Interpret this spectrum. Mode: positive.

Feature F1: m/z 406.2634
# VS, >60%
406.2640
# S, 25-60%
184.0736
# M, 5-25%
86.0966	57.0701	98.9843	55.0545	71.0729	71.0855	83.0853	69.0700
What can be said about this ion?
By mass alone: 86.0966 C5H12N+, 83.0853 C6H11+, 71.0855 C5H11+, 69.0700 C5H9+, 57.0701 C4H9+, 55.0545 C4H7+. Elutes at 12.9 min.

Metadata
Source: Homo sapiens
Mass spectrometer: Q Exactive
Study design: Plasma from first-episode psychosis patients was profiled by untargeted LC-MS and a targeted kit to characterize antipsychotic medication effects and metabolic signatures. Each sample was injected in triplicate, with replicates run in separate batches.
Material: plasma
Clinical group: first episode psychosis
Data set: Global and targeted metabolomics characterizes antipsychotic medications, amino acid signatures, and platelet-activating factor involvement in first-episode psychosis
